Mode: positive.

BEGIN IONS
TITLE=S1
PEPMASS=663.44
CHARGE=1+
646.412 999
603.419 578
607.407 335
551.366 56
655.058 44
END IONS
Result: No formula scored well. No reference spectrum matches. It comes off at 749 s.

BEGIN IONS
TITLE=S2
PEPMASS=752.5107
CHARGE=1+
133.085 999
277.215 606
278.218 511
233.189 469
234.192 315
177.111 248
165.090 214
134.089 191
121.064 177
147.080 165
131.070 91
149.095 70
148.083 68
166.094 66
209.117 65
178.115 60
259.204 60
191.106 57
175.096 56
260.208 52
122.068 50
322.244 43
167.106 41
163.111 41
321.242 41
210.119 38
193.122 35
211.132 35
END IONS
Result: Small ions: 149.095 C10H13O+, 133.085 C6H13O3+, 131.070 C6H11O3+, 121.064 C8H9O+. Commonly read as 133.085 (polyethylene glycol unit), though other structures fit. No formula scored well. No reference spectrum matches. It comes off at 752 s.

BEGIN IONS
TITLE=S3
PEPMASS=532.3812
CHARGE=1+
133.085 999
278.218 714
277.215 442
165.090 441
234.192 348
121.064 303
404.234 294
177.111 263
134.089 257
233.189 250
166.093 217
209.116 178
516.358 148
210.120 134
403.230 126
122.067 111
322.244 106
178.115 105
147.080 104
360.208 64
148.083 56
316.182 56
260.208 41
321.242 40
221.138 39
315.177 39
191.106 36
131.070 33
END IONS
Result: Small ions: 133.085 C6H13O3+, 121.064 C8H9O+. Commonly read as 133.085 (polyethylene glycol unit), though other structures fit. No formula scored well. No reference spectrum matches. It comes off at 753 s.

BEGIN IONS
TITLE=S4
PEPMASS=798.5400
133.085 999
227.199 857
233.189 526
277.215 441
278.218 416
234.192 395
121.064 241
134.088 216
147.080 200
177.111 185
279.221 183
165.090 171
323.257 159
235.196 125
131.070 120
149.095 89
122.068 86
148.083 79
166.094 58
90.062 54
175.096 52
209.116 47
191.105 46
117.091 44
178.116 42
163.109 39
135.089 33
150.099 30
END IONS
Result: Small ions: 133.085 C6H13O3+, 131.070 C6H11O3+, 121.064 C8H9O+. Commonly read as 133.085 (polyethylene glycol unit), though other structures fit. No formula scored well. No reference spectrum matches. It comes off at 754 s.

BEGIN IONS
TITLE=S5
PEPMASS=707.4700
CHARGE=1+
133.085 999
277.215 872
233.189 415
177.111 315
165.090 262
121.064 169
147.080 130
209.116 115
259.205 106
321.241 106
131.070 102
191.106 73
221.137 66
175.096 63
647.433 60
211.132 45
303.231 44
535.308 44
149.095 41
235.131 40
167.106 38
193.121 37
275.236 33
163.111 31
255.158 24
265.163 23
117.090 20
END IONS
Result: Small ions: 133.085 C6H13O3+, 131.070 C6H11O3+. Commonly read as 133.085 (polyethylene glycol unit), though other structures fit. No formula scored well. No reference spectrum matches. It comes off at 757 s.

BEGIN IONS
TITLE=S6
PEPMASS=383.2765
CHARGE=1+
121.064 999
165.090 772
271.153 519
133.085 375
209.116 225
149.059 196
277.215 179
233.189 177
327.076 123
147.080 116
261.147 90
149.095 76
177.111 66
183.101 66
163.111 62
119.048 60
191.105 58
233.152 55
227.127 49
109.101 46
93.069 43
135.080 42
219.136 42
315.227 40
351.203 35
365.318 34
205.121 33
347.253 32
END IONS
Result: Small ions: 133.085 C6H13O3+, 121.064 C8H9O+. Commonly read as 133.085 (polyethylene glycol unit), though other structures fit. No formula scored well. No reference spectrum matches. It comes off at 759 s.

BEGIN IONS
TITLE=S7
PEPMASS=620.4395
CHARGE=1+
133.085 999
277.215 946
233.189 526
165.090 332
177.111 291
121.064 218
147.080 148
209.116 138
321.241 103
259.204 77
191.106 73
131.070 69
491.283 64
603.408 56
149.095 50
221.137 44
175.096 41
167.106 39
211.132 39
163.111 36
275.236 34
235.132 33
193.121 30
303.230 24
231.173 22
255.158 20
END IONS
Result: Small ions: 149.095 C10H13O+, 133.085 C6H13O3+, 131.070 C6H11O3+, 121.064 C8H9O+. Commonly read as 133.085 (polyethylene glycol unit), though other structures fit. No formula scored well. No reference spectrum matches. It comes off at 765 s.

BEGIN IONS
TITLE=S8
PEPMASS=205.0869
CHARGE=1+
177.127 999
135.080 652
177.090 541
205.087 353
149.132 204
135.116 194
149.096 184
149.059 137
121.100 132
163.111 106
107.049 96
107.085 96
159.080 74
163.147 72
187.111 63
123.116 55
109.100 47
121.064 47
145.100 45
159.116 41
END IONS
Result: Small ions: 149.096 C10H13O+, 135.080 C9H11O+, 123.116 C9H15+, 107.085 C8H11+, 107.049 C7H7O+. No formula scored well. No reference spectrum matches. It comes off at 766 s.

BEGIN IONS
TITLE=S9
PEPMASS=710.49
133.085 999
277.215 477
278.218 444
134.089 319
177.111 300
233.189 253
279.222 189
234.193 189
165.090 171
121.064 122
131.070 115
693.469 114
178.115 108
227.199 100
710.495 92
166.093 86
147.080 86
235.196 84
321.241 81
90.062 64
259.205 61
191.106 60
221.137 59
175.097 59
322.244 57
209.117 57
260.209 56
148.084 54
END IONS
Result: Ion formula probably C36H70NO12+. The selected precursor is its M+2 isotope peak. It comes off at 773 s.

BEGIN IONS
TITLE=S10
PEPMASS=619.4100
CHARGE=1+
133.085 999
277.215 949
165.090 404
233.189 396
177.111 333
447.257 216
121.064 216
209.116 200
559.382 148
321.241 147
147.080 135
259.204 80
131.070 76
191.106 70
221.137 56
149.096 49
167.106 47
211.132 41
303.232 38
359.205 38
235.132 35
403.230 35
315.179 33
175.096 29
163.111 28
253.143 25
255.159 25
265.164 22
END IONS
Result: Small ions: 133.085 C6H13O3+, 131.070 C6H11O3+, 121.064 C8H9O+. Commonly read as 133.085 (polyethylene glycol unit), though other structures fit. No formula scored well. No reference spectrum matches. It comes off at 773 s.

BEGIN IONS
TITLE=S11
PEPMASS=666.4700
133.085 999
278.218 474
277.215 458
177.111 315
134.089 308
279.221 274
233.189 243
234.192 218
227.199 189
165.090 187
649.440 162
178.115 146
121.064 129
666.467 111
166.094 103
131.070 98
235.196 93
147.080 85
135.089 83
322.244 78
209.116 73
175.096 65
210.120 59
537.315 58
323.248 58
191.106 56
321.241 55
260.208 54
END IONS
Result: Small ions: 133.085 C6H13O3+, 131.070 C6H11O3+, 121.064 C8H9O+. Commonly read as 133.085 (polyethylene glycol unit), though other structures fit. No formula scored well. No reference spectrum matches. It comes off at 777 s.

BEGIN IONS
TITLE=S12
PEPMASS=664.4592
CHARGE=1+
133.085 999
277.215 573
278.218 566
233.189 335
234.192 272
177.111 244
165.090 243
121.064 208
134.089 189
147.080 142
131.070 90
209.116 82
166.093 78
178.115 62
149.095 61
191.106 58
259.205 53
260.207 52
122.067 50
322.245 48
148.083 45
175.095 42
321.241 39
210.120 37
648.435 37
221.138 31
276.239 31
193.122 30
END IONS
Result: Small ions: 149.095 C10H13O+, 133.085 C6H13O3+, 131.070 C6H11O3+, 121.064 C8H9O+. Commonly read as 133.085 (polyethylene glycol unit), though other structures fit. No formula scored well. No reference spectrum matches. It comes off at 779 s.

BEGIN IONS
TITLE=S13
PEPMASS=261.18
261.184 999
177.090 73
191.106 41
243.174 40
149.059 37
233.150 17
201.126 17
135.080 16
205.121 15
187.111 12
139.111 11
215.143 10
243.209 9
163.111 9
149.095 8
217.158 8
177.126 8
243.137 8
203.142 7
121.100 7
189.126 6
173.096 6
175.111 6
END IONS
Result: Small ions: 139.111 C9H15O+, 121.100 C9H13+. No formula scored well. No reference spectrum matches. It comes off at 783 s.

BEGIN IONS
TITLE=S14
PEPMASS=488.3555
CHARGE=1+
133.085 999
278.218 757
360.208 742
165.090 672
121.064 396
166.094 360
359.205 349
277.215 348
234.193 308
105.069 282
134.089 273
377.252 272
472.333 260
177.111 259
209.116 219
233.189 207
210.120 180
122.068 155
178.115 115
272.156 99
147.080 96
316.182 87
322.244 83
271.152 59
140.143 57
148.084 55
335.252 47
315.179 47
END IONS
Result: Small ions: 140.143 C9H18N+, 133.085 C6H13O3+, 121.064 C8H9O+, 105.069 C8H9+. Commonly read as 133.085 (polyethylene glycol unit), though other structures fit. No formula scored well. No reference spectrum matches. It comes off at 787 s.

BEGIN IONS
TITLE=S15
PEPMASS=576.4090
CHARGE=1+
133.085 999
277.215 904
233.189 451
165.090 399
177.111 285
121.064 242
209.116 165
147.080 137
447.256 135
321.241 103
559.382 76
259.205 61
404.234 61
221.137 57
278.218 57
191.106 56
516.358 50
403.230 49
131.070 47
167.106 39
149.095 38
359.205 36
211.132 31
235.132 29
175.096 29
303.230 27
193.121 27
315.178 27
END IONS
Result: Small ions: 133.085 C6H13O3+, 121.064 C8H9O+. Commonly read as 133.085 (polyethylene glycol unit), though other structures fit. No formula scored well. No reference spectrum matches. It comes off at 792 s.

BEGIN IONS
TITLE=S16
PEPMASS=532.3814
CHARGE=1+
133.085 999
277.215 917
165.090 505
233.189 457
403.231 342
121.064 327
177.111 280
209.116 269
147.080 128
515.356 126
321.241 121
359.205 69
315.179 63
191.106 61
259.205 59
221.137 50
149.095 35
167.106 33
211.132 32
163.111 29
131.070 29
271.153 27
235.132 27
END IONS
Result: Small ions: 133.085 C6H13O3+, 121.064 C8H9O+. Commonly read as 133.085 (polyethylene glycol unit), though other structures fit. No formula scored well. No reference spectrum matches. It comes off at 793 s.

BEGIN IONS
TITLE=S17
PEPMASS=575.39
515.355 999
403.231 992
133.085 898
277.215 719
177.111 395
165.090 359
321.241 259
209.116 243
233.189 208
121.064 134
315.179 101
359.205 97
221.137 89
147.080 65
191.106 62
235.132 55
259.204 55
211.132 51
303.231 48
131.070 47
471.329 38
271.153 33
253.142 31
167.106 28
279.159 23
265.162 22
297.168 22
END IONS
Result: Small ions: 133.085 C6H13O3+, 121.064 C8H9O+. Commonly read as 133.085 (polyethylene glycol unit), though other structures fit. No formula scored well. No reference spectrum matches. It comes off at 794 s.

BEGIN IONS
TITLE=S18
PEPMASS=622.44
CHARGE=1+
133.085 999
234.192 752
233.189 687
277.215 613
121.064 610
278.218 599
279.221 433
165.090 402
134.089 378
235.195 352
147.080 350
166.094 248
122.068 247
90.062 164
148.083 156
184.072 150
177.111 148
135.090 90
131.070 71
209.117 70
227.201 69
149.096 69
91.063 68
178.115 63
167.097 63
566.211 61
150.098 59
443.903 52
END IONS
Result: Small ions: 133.085 C6H13O3+, 131.070 C6H11O3+, 121.064 C8H9O+. Commonly read as 133.085 (polyethylene glycol unit), though other structures fit. No formula scored well. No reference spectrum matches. It comes off at 794 s.

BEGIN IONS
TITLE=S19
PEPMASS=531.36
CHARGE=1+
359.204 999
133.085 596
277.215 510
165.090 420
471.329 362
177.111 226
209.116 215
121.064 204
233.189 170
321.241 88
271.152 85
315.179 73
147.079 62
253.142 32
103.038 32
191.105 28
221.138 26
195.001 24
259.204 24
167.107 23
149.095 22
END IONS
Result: Small ions: 133.085 C6H13O3+. Commonly read as 133.085 (polyethylene glycol unit), though other structures fit. No formula scored well. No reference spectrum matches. It comes off at 795 s.

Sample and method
Species: Homo sapiens
Acquired on: LTQ Orbitrap Velos
Study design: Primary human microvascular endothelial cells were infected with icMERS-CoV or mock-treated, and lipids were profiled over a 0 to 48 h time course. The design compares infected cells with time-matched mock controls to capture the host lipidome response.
Method: lipidomics, positive mode, HSS T3 column, LTQ Orbitrap Velos
Time: 12 h
Extract: MPLEx chloroform phase (lipids)
Material: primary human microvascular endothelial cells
Treatment: mock infection
Title: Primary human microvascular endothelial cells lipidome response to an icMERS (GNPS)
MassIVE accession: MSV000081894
